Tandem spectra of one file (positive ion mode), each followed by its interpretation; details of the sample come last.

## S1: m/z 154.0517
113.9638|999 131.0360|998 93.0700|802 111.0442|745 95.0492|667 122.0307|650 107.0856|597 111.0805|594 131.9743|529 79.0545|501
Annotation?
Low-mass fragments fit 111.0442 C6H7O2+, 79.0545 C6H7+. No formula scored well. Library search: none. Retention time: 124 s.

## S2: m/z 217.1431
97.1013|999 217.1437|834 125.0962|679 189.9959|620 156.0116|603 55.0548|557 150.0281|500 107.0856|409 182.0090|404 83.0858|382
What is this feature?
A weak lead: MG 8:1, C11H20O4, [M+H]+. (p = 0.54). Retention time: 129 s.
Peak formulas, by exact mass: 55.0548 = C4H7+ | 83.0858 = C6H11+ | 97.1013 = C7H13+ | 107.0856 = C8H11+ | 217.1437 = C11H21O4+ precursor

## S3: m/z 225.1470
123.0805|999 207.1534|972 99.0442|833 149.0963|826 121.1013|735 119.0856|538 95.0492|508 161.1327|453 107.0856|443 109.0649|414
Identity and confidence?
Low-mass fragments fit 161.1327 C12H17+, 119.0856 C9H11+, 107.0856 C8H11+. No formula scored well. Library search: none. Retention time: 122 s.

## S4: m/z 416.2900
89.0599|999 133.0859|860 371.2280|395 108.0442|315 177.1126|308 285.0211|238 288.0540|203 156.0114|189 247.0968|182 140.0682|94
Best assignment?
Low-mass fragments fit 89.0599 C4H9O2+. Possible markers: 89.0599 (polyethylene glycol unit). No formula scored well. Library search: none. Retention time: 119 s.

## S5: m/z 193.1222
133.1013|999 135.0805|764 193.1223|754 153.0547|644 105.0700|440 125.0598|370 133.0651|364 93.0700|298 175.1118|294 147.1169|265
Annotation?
Ion C12H17O2+, likely [M+H]+ of C12H16O2; structure open. (p = 0.77). Retention time: 128 s.
Peak formulas, by exact mass: 93.0700 = C7H9+ | 105.0700 = C8H9+ | 125.0598 = C7H9O2+ | 133.0651 = C9H9O+ | 135.0805 = C9H11O+ | 147.1169 = C11H15+ | 175.1118 = C12H15O+ | 193.1223 = C12H17O2+ precursor

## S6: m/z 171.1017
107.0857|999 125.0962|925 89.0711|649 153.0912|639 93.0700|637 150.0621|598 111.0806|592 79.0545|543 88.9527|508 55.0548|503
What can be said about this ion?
Ion C9H15O3+, likely [M+H]+ of C9H14O3; structure open. (p = 0.77). Retention time: 122 s.
Peak formulas, by exact mass: 55.0548 = C4H7+ | 79.0545 = C6H7+ | 93.0700 = C7H9+ | 107.0857 = C8H11+ | 111.0806 = C7H11O+ | 153.0912 = C9H13O2+

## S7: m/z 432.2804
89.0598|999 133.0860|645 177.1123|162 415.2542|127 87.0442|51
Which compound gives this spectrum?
Likely Nonaethylene glycol, OCCOCCOCCOCCOCCOCCOCCOCCOCCO (C18H38O10, [M+NH4]+). Likely class: Organooxygen compounds. (p = 0.88). Retention time: 126 s.
Possible structures for C18H38O10 [M+NH4]+ (probability): 88% Nonaethylene glycol, OCCOCCOCCOCCOCCOCCOCCOCCOCCO | 12% none of these
Peak formulas, by exact mass: 87.0442 = C4H7O2+ | 89.0598 = C4H9O2+ (piece *CCOCCO) | 177.1123 = C8H17O4+ (piece *CCOCCOCCOCCO) | 415.2542 = C18H39O10+

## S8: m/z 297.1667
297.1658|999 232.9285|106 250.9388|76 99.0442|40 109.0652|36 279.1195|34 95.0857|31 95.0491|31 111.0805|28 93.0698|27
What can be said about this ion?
Likely inorganic or metal-containing ion. A better scan would help confirm this. (p = 0.78). Retention time: 123 s.

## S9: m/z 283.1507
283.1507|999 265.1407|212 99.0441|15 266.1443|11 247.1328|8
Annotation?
Ion C13H24NaO5+, likely [M+Na]+ of C13H24O5; structure open. (p = 0.81). Retention time: 122 s.
Peak formulas, by exact mass: 99.0441 = C5H7O2+ | 265.1407 = C13H22NaO4+ | 283.1507 = C13H24NaO5+ precursor

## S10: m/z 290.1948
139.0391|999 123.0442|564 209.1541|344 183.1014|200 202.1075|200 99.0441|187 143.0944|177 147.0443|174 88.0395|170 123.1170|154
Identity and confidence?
Best ion formula, uncertain: C14H28NO5+. A better scan would help confirm this. (p = 0.75). Retention time: 123 s.
Peak formulas, by exact mass: 88.0395 = C3H6NO2+ | 99.0441 = C5H7O2+ | 123.0442 = C7H7O2+ | 123.1170 = C9H15+ | 139.0391 = C7H7O3+ | 147.0443 = C9H7O2+ | 202.1075 = C9H16NO4+ | 209.1541 = C13H21O2+

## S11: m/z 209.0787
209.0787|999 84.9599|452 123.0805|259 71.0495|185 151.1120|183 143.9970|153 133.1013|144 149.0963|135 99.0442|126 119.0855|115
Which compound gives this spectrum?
Best ion formula, uncertain: C9H14NaO4+. Retention time: 123 s.

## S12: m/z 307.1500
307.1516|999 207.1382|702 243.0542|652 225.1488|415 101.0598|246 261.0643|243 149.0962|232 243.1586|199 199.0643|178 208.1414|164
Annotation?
Ion C15H24NaO5+, likely [M+Na]+ of C15H24O5; structure open. (p = 0.80). Retention time: 123 s.
Peak formulas, by exact mass: 101.0598 = C5H9O2+ | 149.0962 = C10H13O+ | 207.1382 = C13H19O2+ | 225.1488 = C13H21O3+ | 243.1586 = C13H23O4+ | 307.1516 = C15H24NaO5+ precursor

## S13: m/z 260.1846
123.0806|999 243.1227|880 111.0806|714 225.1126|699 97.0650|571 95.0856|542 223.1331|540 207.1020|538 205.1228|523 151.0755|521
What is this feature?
Ion C13H26NO4+, likely [M+NH4]+ of C13H22O4; structure open. (p = 0.77). Retention time: 120 s.
Peak formulas, by exact mass: 95.0856 = C7H11+ | 97.0650 = C6H9O+ | 111.0806 = C7H11O+

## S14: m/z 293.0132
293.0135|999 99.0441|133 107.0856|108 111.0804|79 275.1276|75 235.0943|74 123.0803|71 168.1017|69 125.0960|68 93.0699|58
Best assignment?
Ion formula C9H10N4NaO2S2+; adduct and structure open. This ion alone may not settle the call. Retention time: 129 s.

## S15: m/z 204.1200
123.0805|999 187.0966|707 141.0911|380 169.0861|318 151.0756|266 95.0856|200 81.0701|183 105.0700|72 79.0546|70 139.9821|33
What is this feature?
No formula scored well. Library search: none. Retention time: 120 s.

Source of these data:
Sample origin: Homo sapiens
Mass spectrometer: Q Exactive
This injection: extract: ethanol-water (9:1); material: anal region; clinical group: healthy; method: C18 positive ESI, Q Exactive
Study: Amerindians UrbanizationGradient
